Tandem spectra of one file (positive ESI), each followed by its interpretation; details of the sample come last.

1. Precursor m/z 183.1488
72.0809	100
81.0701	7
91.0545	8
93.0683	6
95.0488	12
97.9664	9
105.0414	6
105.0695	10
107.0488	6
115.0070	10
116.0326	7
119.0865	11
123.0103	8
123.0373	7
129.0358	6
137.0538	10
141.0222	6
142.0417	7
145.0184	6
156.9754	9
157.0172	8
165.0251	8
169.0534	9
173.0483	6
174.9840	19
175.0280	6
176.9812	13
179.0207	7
Ion formula probably C10H19N2O+. A better scan would help confirm this. It comes off at 218 s.
Annotated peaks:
72.0809 C4H10N+ (loss of C6H9NO)
81.0701 C6H9+ (loss of C4H10N2O)
91.0545 C7H7+ (loss of C3H12N2O)
93.0683 C7H9+ (loss of C3H10N2O)
95.0488 C6H7O+ (loss of C4H12N2)
105.0695 C8H9+ (loss of C2H10N2O)
119.0865 C9H11+ (loss of CH8N2O)

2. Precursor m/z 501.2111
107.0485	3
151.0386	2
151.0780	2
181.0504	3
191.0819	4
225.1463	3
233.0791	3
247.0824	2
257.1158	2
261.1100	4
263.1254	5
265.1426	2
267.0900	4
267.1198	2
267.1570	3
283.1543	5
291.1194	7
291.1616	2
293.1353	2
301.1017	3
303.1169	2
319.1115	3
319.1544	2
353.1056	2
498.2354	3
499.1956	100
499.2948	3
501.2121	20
Ion formula probably C25H34NaO9+. It comes off at 218 s.

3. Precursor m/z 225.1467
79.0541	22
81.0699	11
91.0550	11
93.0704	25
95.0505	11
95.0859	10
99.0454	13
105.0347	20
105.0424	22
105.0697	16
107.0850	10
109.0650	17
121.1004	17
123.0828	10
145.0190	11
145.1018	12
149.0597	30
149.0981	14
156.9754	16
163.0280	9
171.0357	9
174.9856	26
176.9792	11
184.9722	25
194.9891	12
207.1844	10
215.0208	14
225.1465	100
Ion formula C13H21O3+; adduct and structure open. A better scan would help confirm this. It comes off at 219 s.

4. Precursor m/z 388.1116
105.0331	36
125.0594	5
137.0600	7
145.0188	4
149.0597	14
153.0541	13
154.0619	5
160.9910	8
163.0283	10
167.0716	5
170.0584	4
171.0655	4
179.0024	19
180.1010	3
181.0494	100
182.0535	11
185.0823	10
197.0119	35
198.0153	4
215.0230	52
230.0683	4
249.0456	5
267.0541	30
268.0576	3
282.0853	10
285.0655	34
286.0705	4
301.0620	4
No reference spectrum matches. Candidate ion formulas, none certain: C19H16F2N3O4+ (score 0.09, explains 100%). It comes off at 222 s.

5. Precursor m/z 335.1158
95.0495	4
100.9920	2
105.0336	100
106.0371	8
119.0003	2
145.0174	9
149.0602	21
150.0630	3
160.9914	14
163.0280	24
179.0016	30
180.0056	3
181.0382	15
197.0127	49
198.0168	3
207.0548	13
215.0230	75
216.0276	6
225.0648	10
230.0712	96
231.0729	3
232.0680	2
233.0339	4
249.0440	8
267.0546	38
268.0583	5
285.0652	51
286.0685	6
Reads as metal adduct ion. It comes off at 224 s.

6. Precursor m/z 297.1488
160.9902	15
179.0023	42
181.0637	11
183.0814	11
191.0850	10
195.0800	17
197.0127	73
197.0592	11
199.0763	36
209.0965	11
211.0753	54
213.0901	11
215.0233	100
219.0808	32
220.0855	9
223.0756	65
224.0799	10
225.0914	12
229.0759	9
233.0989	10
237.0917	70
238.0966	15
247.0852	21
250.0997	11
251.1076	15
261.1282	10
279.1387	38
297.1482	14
Ion C19H21O3+, likely [M+H]+ of C19H20O3; structure open. It comes off at 224 s.
Annotated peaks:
181.0637 C13H9O+ (loss of C6H12O2)
183.0814 C13H11O+ (loss of C6H10O2)
191.0850 C15H11+ (loss of C4H10O3)
195.0800 C14H11O+ (loss of C5H10O2)
197.0592 C13H9O2+ (loss of C6H12O)
199.0763 C13H11O2+ (loss of C6H10O)
209.0965 C15H13O+ (loss of C4H8O2)
211.0753 C14H11O2+ (loss of C5H10O)
213.0901 C14H13O2+ (loss of C5H8O)
219.0808 C16H11O+ (loss of C3H10O2)
223.0756 C15H11O2+ (loss of C4H10O)
225.0914 C15H13O2+ (loss of C4H8O)
233.0989 C17H13O+ (loss of C2H8O2)
237.0917 C16H13O2+ (loss of C3H8O)
251.1076 C17H15O2+ (loss of C2H6O)
261.1282 C19H17O+ (loss of 2 H2O)
279.1387 C19H19O2+ (loss of H2O)
297.1482 precursor
Possible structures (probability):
acerogenin E, O=C1CCCCc2ccc(O)c(c2)-c2cc(ccc2O)CC1 as [M+H]+ 0.09
Oc1ccc2cc1-c1cc(ccc1O)CCC(O)CC(O)CC2 as [M+H-H2O]+ 0.04
not listed 0.87

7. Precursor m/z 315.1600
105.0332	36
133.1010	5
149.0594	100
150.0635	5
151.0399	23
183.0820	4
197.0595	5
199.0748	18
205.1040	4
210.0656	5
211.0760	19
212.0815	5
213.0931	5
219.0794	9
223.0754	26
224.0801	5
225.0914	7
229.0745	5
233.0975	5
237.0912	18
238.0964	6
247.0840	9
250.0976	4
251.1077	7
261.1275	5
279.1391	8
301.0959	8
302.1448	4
Ion C19H23O4+, likely [M+H]+ of C19H22O4; structure open. A better scan would help confirm this. It comes off at 225 s.
Annotated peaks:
105.0332 C7H5O+
133.1010 C10H13+ (loss of C9H10O4)
149.0594 C9H9O2+ (loss of C10H14O2)
151.0399 C8H7O3+ (loss of C11H16O)
183.0820 C13H11O+ (loss of C6H12O3)
197.0595 C13H9O2+ (loss of C6H14O2)
199.0748 C13H11O2+ (loss of C6H12O2)
205.1040 C16H13+ (loss of C3H10O4)
211.0760 C14H11O2+ (loss of C5H12O2)
213.0931 C14H13O2+ (loss of C5H10O2)
219.0794 C16H11O+ (loss of C3H12O3)
225.0914 C15H13O2+ (loss of C4H10O2)
233.0975 C17H13O+ (loss of C2H10O3)
237.0912 C16H13O2+ (loss of C3H10O2)
251.1077 C17H15O2+ (loss of C2H8O2)
261.1275 C19H17O+ (loss of 3 H2O)
279.1391 C19H19O2+ (loss of 2 H2O)
Possible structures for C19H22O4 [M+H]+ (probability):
Oc1ccc2cc1-c1cc(ccc1O)CCC(O)CC(O)CC2 0.28
not listed 0.72

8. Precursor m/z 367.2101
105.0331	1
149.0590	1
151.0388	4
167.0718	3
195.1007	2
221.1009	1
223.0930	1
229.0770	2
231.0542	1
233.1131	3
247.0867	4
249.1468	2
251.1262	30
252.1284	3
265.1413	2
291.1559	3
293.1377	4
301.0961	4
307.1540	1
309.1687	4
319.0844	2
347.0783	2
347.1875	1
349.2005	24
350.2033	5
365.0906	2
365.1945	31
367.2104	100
Ion formula probably C18H32NaO6+. A better scan would help confirm this. It comes off at 227 s.
Annotated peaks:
151.0388 C8H7O3+
167.0718 C9H11O3+
233.1131 C12H18NaO3+ (loss of C6H14O3)
251.1262 C12H20NaO4+ (loss of C6H12O2)
291.1559 C15H24NaO4+ (loss of C3H8O2)
293.1377 C14H22NaO5+ (loss of C4H10O)
307.1540 C15H24NaO5+ (loss of C3H8O)
349.2005 C18H30NaO5+ (loss of H2O)
367.2104 precursor

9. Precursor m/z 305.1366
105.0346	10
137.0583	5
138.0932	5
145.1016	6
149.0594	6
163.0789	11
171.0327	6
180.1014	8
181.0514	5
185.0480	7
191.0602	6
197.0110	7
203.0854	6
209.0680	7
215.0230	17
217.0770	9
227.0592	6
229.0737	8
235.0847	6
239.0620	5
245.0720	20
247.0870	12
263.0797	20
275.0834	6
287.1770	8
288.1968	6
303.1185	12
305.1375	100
Ion formula probably C15H22NaO5+. A better scan would help confirm this. It comes off at 229 s.

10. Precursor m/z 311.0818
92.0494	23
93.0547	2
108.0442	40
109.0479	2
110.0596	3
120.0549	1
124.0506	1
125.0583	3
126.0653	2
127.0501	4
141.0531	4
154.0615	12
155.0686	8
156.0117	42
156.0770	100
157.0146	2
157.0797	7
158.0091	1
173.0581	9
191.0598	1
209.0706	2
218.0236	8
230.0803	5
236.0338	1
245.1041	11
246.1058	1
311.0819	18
Likely Sulfadimethoxine, COc1cc(NS(=O)(=O)c2ccc(N)cc2)nc(OC)n1 (C12H14N4O4S, [M+H]+). Class: Benzene and substituted derivatives. It comes off at 230 s.
Annotated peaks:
92.0494 C6H6N+
108.0442 C6H6NO+
127.0501 C5H7N2O2+ (loss of C7H8N2O2S)
154.0615 C6H8N3O2+ (loss of C6H7NO2S)
156.0117 C6H6NO2S+ (loss of C6H9N3O2)
156.0770 C6H10N3O2+ (loss of C6H5NO2S)
218.0236 C6H8N3O4S+ (loss of C6H7N)
245.1041 C12H13N4O2+ (loss of H2O2S)
311.0819 precursor
Possible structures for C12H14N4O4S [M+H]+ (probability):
Sulfadimethoxine, COc1cc(NS(=O)(=O)c2ccc(N)cc2)nc(OC)n1 0.79
sulphamoprine, COc1cc(OC)nc(NS(=O)(=O)c2ccc(N)cc2)n1 0.09
Sulfadoxine, COc1ncnc(NS(=O)(=O)c2ccc(N)cc2)c1OC 0.05
not listed 0.07

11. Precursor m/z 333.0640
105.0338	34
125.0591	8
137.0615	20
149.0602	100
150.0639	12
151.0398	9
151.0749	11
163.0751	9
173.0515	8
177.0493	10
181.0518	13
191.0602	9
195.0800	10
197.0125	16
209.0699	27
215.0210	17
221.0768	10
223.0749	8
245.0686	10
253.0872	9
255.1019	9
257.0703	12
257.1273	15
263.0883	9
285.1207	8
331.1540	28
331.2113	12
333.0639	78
Reads as inorganic or metal-containing ion. A better scan would help confirm this. It comes off at 230 s.

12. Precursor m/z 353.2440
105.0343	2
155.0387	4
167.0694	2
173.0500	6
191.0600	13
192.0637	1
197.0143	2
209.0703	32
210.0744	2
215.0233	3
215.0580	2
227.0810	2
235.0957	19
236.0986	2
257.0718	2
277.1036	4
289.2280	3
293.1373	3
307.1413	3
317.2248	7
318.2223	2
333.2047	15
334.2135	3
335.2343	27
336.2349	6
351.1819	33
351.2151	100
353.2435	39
Likely calcium adduct ion: CaC16H38N2O2Na+. It comes off at 230 s.

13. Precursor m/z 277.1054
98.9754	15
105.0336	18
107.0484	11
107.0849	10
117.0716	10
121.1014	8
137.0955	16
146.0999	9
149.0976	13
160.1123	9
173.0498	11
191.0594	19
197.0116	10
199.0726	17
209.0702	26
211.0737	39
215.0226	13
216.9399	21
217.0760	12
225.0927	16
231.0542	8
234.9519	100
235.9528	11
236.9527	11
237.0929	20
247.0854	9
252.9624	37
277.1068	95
Reads as inorganic or metal-containing ion. A better scan would help confirm this. It comes off at 232 s.

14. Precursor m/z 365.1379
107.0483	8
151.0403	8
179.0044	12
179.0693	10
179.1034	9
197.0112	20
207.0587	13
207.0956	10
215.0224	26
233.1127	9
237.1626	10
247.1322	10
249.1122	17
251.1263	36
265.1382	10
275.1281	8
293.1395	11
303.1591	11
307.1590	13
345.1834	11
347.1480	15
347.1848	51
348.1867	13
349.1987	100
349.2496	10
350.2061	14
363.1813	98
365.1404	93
Ion formula C20H22NaO5+; adduct and structure open. This ion alone may not settle the call. It comes off at 235 s.

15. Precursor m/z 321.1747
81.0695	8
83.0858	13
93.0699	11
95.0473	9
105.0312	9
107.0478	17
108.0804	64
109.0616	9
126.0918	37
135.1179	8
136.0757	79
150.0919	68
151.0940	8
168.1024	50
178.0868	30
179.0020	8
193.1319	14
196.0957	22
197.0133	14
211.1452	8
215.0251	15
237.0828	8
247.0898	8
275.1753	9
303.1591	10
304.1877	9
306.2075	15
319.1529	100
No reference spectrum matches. No formula scored well. Small ions: 135.1179 C10H15+, 83.0858 C6H11+. It comes off at 235 s.

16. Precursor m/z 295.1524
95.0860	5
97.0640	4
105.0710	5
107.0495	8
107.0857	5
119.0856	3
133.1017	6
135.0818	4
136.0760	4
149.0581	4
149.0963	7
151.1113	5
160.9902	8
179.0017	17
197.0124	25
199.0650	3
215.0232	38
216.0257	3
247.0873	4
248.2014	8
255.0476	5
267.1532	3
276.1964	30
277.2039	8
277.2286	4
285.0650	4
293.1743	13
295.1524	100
Ion formula probably C16H23O5+. A better scan would help confirm this. It comes off at 235 s.

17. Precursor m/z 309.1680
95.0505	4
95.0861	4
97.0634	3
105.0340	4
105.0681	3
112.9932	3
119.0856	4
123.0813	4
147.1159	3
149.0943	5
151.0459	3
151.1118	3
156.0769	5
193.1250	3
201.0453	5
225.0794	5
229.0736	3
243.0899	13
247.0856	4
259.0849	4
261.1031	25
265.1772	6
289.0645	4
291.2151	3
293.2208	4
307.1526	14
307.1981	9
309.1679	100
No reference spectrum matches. No formula scored well. Neutral losses: CO2 to 265.1772, C6H10O5 to 147.1159. It comes off at 240 s.

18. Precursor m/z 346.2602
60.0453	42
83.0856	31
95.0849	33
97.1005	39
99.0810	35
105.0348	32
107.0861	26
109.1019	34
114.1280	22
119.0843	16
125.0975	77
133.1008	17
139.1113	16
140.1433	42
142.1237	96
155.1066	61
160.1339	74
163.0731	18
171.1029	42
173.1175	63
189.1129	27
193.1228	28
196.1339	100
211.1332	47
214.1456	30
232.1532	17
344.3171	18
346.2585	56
Ion C18H36NO5+, likely [M+H]+ of C18H35NO5; structure open. It comes off at 241 s.
Annotated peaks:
60.0453 C2H6NO+
83.0856 C6H11+
95.0849 C7H11+
97.1005 C7H13+
99.0810 C6H11O+
105.0348 C7H5O+
107.0861 C8H11+
109.1019 C8H13+
114.1280 C7H16N+
119.0843 C9H11+
125.0975 C8H13O+
133.1008 C10H13+
139.1113 C9H15O+
140.1433 C9H18N+
142.1237 C8H16NO+
155.1066 C9H15O2+ (loss of C9H21NO3)
160.1339 C8H18NO2+ (loss of C10H18O3)
171.1029 C9H15O3+ (loss of C9H21NO2)
173.1175 C9H17O3+ (loss of C9H19NO2)
189.1129 C9H17O4+ (loss of C9H19NO)
214.1456 C11H20NO3+ (loss of C7H16O2)
232.1532 C11H22NO4+ (loss of C7H14O)
346.2585 precursor

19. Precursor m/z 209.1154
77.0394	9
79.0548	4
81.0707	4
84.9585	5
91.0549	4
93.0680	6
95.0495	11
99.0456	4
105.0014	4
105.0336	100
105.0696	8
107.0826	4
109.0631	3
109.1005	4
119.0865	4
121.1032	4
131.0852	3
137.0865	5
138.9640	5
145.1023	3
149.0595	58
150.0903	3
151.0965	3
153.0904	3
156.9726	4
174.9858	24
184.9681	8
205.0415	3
Ion C12H17O3+, likely [M+H]+ of C12H16O3; structure open. Class: Benzene and substituted derivatives. A better scan would help confirm this. It comes off at 242 s.
Annotated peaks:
77.0394 C6H5+ (loss of C6H12O3)
81.0707 C6H9+ (loss of C6H8O3)
91.0549 C7H7+ (loss of C5H10O3)
95.0495 C6H7O+ (loss of C6H10O2)
99.0456 C5H7O2+ (loss of C7H10O)
105.0336 C7H5O+ (loss of C5H12O2)
105.0696 C8H9+ (loss of C4H8O3)
109.1005 C8H13+ (loss of C4H4O3)
119.0865 C9H11+ (loss of C3H6O3)
149.0595 C9H9O2+ (loss of C3H8O)
Possible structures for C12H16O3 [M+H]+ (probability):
2-propoxyethyl benzoate, CCCOCCOC(=O)c1ccccc1 0.39
2-propan-2-yloxyethyl benzoate, CC(C)OCCOC(=O)c1ccccc1 0.14
not listed 0.47

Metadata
Sample origin: Homo sapiens
Mass spectrometer: impact
Study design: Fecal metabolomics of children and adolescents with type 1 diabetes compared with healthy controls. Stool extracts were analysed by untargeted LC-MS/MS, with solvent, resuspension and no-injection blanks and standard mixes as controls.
Material: feces
Clinical group: type 1 diabetes
Extract: methanol-water (1:1)
Method: C18 reverse phase, positive ESI, Bruker Maxis Impact
Data set: SEED Grants - - Fecal
